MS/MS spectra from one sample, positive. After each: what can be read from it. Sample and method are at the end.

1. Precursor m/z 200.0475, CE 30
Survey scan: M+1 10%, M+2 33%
200.047 6 C9H11ClNO2+ precursor
154.042 100 C8H9ClN+ (CH2O2 lost)
141.010 1
86.096 2
What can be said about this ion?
[M+H]+ of C9H10ClNO2; best candidate, uncertain: Fenclonine, NC(Cc1ccc(Cl)cc1)C(=O)O. Class: Carboxylic acids and derivatives. Observed at 3.2 min.
Candidates for C9H10ClNO2 [M+H]+, with the chance of each: Fenclonine, NC(Cc1ccc(Cl)cc1)C(=O)O, p=55% | 2-Chloro-phenylalanine, NC(Cc1ccccc1Cl)C(=O)O, p=14% | 3-chloro-phenylalanine, NC(Cc1cccc(Cl)c1)C(=O)O, p=9% | not listed, p=22%

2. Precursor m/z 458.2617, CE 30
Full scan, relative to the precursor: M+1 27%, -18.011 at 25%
302.171 2
270.181 1
245.113 1
229.155 5 C11H21N2O3+
190.090 1
189.087 100 C7H13N2O4+
157.097 5 C7H13N2O2+
129.102 2
86.096 39 C5H12N+
86.060 11 C4H8NO+
72.081 3
70.065 6 C4H8N+
Annotation?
Ion formula probably C20H36N5O7+. Observed at 3.2 min.

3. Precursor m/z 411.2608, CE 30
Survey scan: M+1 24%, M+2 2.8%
214.127 1
213.123 100 C10H17N2O3+
199.144 3
171.149 8 C9H19N2O+
129.102 2
120.081 2
116.071 9 C5H10NO2+
86.096 3
84.081 1
72.081 5 C4H10N+
70.065 22 C4H8N+
Annotation?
Likely CC(C)C(N)C(=O)NC(C(=O)N1CCCC1C(=O)N1CCCC1C(=O)O)C(C)C or a close isomer (C20H34N4O5, [M+H]+). Class: Polypeptides. Observed at 3.2 min.
Candidates for C20H34N4O5 [M+H]+, with the chance of each: CC(C)C(N)C(=O)NC(C(=O)N1CCCC1C(=O)N1CCCC1C(=O)O)C(C)C, p=76% | not listed, p=24%

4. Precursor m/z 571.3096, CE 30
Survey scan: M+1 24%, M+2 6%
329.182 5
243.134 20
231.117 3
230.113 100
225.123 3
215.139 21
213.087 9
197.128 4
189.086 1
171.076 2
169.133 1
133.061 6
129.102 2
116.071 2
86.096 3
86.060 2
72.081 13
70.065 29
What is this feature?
Low-mass fragments fit 72.081 C4H10N+, 70.065 C4H8N+. Observed at 3.2 min.

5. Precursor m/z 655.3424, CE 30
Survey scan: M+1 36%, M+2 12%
486.239 6
485.236 100 C20H33N6O8+
414.192 6 C23H28NO6+
396.187 21
372.188 14 C15H26N5O6+
357.178 16
339.166 41 C15H23N4O5+
315.167 60 C13H23N4O5+
311.172 19 C14H23N4O4+
268.129 18 C12H18N3O4+
226.119 12 C10H16N3O3+
171.077 26 C7H11N2O3+
169.097 21 C8H13N2O2+
155.081 11 C7H11N2O2+
127.087 7 C6H11N2O+
86.096 10 C5H12N+
86.060 17 C4H8NO+
70.065 29 C4H8N+
Which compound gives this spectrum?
C28H47N8O10+; most likely C28H46N8O10 as [M+H]+. No structure assigned. Observed at 3.2 min.

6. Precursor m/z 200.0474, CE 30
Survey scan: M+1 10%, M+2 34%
200.047 7 C9H11ClNO2+ precursor
154.042 100 C8H9ClN+ (CH2O2 lost)
141.010 1
86.097 1
72.081 1
Annotation?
[M+H]+ of C9H10ClNO2; best candidate, uncertain: Fenclonine, NC(Cc1ccc(Cl)cc1)C(=O)O. Class: Carboxylic acids and derivatives. Observed at 3.3 min.
Candidates for C9H10ClNO2 [M+H]+, with the chance of each: Fenclonine, NC(Cc1ccc(Cl)cc1)C(=O)O, p=55% | 2-Chloro-phenylalanine, NC(Cc1ccccc1Cl)C(=O)O, p=14% | 3-chloro-phenylalanine, NC(Cc1cccc(Cl)c1)C(=O)O, p=9% | not listed, p=22%

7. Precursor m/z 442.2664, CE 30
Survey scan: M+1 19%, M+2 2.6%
339.245 13
329.182 36 C14H25N4O5+
272.160 86 C12H22N3O4+
268.165 16 C13H22N3O3+
254.150 40 C12H20N3O3+
226.155 24 C11H20N3O2+
215.139 7 C10H19N2O3+
197.128 57 C10H17N2O2+
175.108 12 C7H15N2O3+
171.113 7 C8H15N2O2+
171.076 9 C7H11N2O3+
169.133 88 C9H17N2O+
155.081 46 C7H11N2O2+
143.118 10 C7H15N2O+
127.087 16 C6H11N2O+
86.096 24 C5H12N+
72.081 15 C4H10N+
70.065 100 C4H8N+
Annotation?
Tentatively CCC(C)C(N)C(=O)N1CCCC1C(=O)NCC(=O)NC(C(=O)NCC(=O)O)C(C)C or a related isomer (C20H35N5O6, [M+H]+). Class: Polypeptides. Observed at 3.3 min.

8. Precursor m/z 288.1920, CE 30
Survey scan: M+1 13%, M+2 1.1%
176.111 10
175.108 9 C7H15N2O3+
172.116 9
171.113 6 C8H15N2O2+
144.122 14
143.118 14 C7H15N2O+
130.106 3
129.102 5 C6H13N2O+
119.090 3
118.086 6 C5H12NO2+
110.071 2
87.100 47
86.096 100 C5H12N+
75.055 2
73.084 3
72.081 7 C4H10N+
70.065 4
69.070 2
What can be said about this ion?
Tentatively Ile-Gly-Val, CCC(C)C(N)C(=O)NCC(=O)NC(C(=O)O)C(C)C or a related isomer (C13H25N3O4, [M+H]+). Class: Polypeptides. Observed at 3.3 min.
Candidates for C13H25N3O4 [M+H]+, with the chance of each: Ile-Gly-Val, CCC(C)C(N)C(=O)NCC(=O)NC(C(=O)O)C(C)C, p=53% | Leu-Gly-Val, CC(C)CC(N)C(=O)NCC(=O)NC(C(=O)O)C(C)C, p=6% | not listed, p=41%

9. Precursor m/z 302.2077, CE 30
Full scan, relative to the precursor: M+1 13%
261.124 1
231.171 3
189.123 5 C8H17N2O3+
185.128 16 C9H17N2O2+
158.137 2
157.133 100 C8H17N2O+
136.076 1
129.102 2
118.086 5 C5H12NO2+
116.070 4 C5H10NO2+
86.096 64 C5H12N+
84.081 1
84.045 2
72.081 6 C4H10N+
70.065 6 C4H8N+
Best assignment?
Tentatively Ala-Ile-Val, CCC(C)C(NC(=O)C(C)N)C(=O)NC(C(=O)O)C(C)C or a related isomer (C14H27N3O4, [M+H]+). Observed at 3.3 min.
Candidates for C14H27N3O4 [M+H]+, with the chance of each: Ala-Ile-Val, CCC(C)C(NC(=O)C(C)N)C(=O)NC(C(=O)O)C(C)C, p=58% | Ala-Leu-Val, CC(C)CC(NC(=O)C(C)N)C(=O)NC(C(=O)O)C(C)C, p=6% | not listed, p=36%

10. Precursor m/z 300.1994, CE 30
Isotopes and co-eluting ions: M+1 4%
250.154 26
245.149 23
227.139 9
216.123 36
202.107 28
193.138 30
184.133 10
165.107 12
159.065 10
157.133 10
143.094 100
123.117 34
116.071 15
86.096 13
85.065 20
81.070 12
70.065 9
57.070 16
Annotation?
Reads as multiply charged ion. Another ion of the same compound would help confirm this. Observed at 3.3 min.

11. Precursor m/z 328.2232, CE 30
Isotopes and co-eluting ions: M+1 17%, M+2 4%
229.155 6 C11H21N2O3+ (C5H9NO lost)
215.139 25 C10H19N2O3+
213.160 14 C11H21N2O2+
185.165 85 C10H21N2O+
183.149 3
178.115 3
177.112 3
136.075 3
134.089 19
133.086 32
129.102 3
120.081 8 C8H10N+
116.071 100 C5H10NO2+
90.063 35
89.060 99
86.096 56 C5H12N+
72.081 31 C4H10N+
70.065 26 C4H8N+
Best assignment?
Tentatively Leu-Val-Pro, CC(C)CC(N)C(=O)NC(C(=O)N1CCCC1C(=O)O)C(C)C or a related isomer (C16H29N3O4, [M+H]+). Class: Carboxylic acids and derivatives. Observed at 3.3 min.
Candidates for C16H29N3O4 [M+H]+, with the chance of each: Leu-Val-Pro, CC(C)CC(N)C(=O)NC(C(=O)N1CCCC1C(=O)O)C(C)C, p=9% | Ile-Val-Pro, CCC(C)C(N)C(=O)NC(C(=O)N1CCCC1C(=O)O)C(C)C, p=5% | not listed, p=86%

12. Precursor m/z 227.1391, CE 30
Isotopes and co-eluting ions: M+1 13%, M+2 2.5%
227.139 93 C11H19N2O3+ precursor
209.165 29
199.144 10 C10H19N2O2+ (CO lost)
181.133 3
153.139 3
136.112 2
117.139 2
114.055 14 C5H8NO2+
113.071 1
100.112 88 C6H14N+
87.100 1
86.096 100 C5H12N+
86.060 7 C4H8NO+
83.086 2
69.070 1
55.054 1
Best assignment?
C11H19N2O3+; most likely C11H18N2O3 as [M+H]+. No structure assigned. Class: Carboxylic acids and derivatives. This scan alone may not settle the call. Observed at 3.4 min.

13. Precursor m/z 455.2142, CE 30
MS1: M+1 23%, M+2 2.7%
338.135 22 C15H20N3O6+
245.113 10 C10H17N2O5+
229.118 88 C10H17N2O4+
227.102 7 C10H15N2O4+
215.139 11 C10H19N2O3+
211.108 8 C10H15N2O3+
209.092 61 C10H13N2O3+
201.123 4
191.081 5 C10H11N2O2+
183.113 83 C9H15N2O2+
181.097 75 C9H13N2O2+
118.086 27 C5H12NO2+
102.055 100 C4H8NO2+
89.060 5 C4H9O2+
86.096 8 C5H12N+
84.044 18 C4H6NO+
72.081 20 C4H10N+
70.065 61 C4H8N+
Best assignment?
C20H31N4O8+; most likely C20H30N4O8 as [M+H]+. No structure assigned. Class: Polypeptides. Observed at 3.4 min.
Candidates for C20H32N4O9 [M+H-H2O]+, with the chance of each: CC(C)C(NC(=O)C(CCC(=O)O)NC(=O)C1CCCN1C(=O)C(N)CCC(=O)O)C(=O)O (in silico), p=10% | not listed, p=90%

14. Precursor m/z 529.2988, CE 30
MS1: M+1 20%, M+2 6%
401.240 2
359.194 1
289.160 2
288.155 100 C12H22N3O5+
270.144 3
242.149 3
242.114 2
228.134 1
189.087 4
175.107 5 C7H15N2O3+
171.076 29 C7H11N2O3+
143.081 4 C6H11N2O2+
129.102 1
120.081 1
86.096 27 C5H12N+
86.060 25 C4H8NO+
72.081 3
70.065 4 C4H8N+
Which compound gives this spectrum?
Ion formula probably C23H41N6O8+. Observed at 3.4 min.

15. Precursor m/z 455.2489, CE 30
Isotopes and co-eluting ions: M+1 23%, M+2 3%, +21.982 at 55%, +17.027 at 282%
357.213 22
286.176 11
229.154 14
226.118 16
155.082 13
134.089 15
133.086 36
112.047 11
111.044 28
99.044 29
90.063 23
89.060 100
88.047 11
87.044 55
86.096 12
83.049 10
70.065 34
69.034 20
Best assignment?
Low-mass fragments fit 133.086 C6H13O3+, 111.044 C6H7O2+, 99.044 C5H7O2+, 89.060 C4H9O2+, 87.044 C4H7O2+, 86.096 C5H12N+, 83.049 C5H7O+, 70.065 C4H8N+, 69.034 C4H5O+. Observed at 3.4 min.

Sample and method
Organism or sample type: Lacticaseibacillus casei
MS platform: Thermo Orbitrap Exploris 120
Genotype: wild type
Medium: MRS
Treatment: hydrogen peroxide oxidative stress
Method: positive ion mode, reversed phase
Dose: 1.5 mM
Material: bacterial cells
Time: 2 hours
Project: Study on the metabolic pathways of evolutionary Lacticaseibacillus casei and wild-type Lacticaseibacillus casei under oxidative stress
